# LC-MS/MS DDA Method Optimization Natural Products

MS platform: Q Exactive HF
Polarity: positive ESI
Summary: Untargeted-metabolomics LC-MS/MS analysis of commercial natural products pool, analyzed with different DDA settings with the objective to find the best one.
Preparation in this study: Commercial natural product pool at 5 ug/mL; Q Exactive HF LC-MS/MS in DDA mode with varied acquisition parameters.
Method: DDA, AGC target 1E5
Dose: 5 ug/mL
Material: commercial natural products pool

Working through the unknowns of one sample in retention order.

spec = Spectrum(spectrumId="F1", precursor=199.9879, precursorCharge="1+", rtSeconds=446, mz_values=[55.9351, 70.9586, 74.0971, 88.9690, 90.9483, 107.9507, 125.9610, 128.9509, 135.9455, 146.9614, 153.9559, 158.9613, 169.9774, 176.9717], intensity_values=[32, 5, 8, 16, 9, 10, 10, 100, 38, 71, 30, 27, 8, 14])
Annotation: Reads as inorganic or metal-containing ion.

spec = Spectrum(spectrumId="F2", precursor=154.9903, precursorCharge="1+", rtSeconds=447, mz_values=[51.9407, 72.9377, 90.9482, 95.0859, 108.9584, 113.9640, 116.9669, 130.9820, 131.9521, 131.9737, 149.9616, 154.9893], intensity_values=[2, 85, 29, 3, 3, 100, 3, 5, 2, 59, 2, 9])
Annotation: Reads as inorganic or metal-containing ion.

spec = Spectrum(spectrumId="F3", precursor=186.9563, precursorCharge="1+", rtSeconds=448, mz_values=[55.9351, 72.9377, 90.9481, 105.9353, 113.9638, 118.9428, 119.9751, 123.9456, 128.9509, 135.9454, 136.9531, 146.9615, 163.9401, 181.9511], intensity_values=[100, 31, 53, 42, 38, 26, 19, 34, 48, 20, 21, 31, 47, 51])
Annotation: Reads as inorganic or metal-containing ion.

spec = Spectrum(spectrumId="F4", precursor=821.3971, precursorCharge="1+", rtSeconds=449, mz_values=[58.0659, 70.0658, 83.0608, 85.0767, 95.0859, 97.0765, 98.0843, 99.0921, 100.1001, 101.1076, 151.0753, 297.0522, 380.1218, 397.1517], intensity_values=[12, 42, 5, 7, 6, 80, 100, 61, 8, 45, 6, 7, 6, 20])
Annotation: Tentatively COC1C=COC2(C)Oc3c(C)c(O)c4c(c3C2=O)C(=O)C(C=NN2CCN(C)CC2)=C(NC(=O)C(C)=CC=CC(C)C(O)C(C)C(O)C(C)C(OC(C)=O)C1C)C4=O (C43H56N4O12, [M+H]+).
Fragment ions: 397.1517 C20H21N4O5+ | 151.0753 C9H11O2+ | 101.1076 C5H13N2+ | 99.0921 C5H11N2+ | 97.0765 C5H9N2+ | 95.0859 C7H11+ | 85.0767 C4H9N2+ | 83.0608 C4H7N2+ | 70.0658 C4H8N+ | 58.0659 C3H8N+
Structure candidates for C43H56N4O12 [M+H]+, most likely first: COC1C=COC2(C)Oc3c(C)c(O)c4c(c3C2=O)C(=O)C(C=NN2CCN(C)CC2)=C(NC(=O)C(C)=CC=CC(C)C(O)C(C)C(O)C(C)C(OC(C)=O)C1C)C4=O: 65% | not listed: 35%

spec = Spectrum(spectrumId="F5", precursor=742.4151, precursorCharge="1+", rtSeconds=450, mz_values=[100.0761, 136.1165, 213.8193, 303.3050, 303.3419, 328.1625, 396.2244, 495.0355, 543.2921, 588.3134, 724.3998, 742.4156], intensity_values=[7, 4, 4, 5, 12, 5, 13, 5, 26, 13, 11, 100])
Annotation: Likely Carfilzomib, CC(C)CC(NC(=O)C(CCc1ccccc1)NC(=O)CN1CCOCC1)C(=O)NC(Cc1ccccc1)C(=O)NC(CC(C)C)C(=O)C1(C)CO1 or a close isomer (C40H57N5O7, [M+Na]+). Likely class: Polypeptides.
Fragment ions: 742.4156 C40H57N5NaO7+ (precursor) | 543.2921 C27H42N3NaO7+• | 396.2244 C18H30N5O5+ | 328.1625 C13H22N5O5+ | 303.3050 C22H39+ | 100.0761 C5H10NO+
Structure candidates for C40H57N5O7 [M+Na]+, most likely first: Carfilzomib, CC(C)CC(NC(=O)C(CCc1ccccc1)NC(=O)CN1CCOCC1)C(=O)NC(Cc1ccccc1)C(=O)NC(CC(C)C)C(=O)C1(C)CO1: 76% | not listed: 24%

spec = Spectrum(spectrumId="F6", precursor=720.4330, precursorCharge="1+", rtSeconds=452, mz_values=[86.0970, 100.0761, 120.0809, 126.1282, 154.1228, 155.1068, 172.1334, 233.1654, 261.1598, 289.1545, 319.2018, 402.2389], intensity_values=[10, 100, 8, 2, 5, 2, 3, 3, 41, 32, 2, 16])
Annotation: Likely Carfilzomib, CC(C)CC(NC(=O)C(CCc1ccccc1)NC(=O)CN1CCOCC1)C(=O)NC(Cc1ccccc1)C(=O)NC(CC(C)C)C(=O)C1(C)CO1 or a close isomer (C40H57N5O7, [M+H]+). Likely class: Polypeptides.
Fragment ions: 402.2389 C22H32N3O4+ | 289.1545 C16H21N2O3+ | 261.1598 C15H21N2O2+ | 154.1228 C9H16NO+ | 120.0809 C8H10N+ | 100.0761 C5H10NO+ | 86.0970 C5H12N+
Structure candidates for C40H57N5O7 [M+H]+, most likely first: Carfilzomib, CC(C)CC(NC(=O)C(CCc1ccccc1)NC(=O)CN1CCOCC1)C(=O)NC(Cc1ccccc1)C(=O)NC(CC(C)C)C(=O)C1(C)CO1: 80% | not listed: 20%

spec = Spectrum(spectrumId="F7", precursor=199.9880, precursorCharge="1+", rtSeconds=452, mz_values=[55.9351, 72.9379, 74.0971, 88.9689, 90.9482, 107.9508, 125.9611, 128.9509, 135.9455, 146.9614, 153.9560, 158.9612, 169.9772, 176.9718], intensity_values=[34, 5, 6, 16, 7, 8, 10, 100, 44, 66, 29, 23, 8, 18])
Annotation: Reads as inorganic or metal-containing ion.

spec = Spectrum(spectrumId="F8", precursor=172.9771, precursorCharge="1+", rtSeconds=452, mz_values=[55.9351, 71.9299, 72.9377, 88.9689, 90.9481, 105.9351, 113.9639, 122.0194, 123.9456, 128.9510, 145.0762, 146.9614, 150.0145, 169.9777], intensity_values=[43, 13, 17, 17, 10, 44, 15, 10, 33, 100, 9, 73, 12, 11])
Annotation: Reads as inorganic or metal-containing ion.
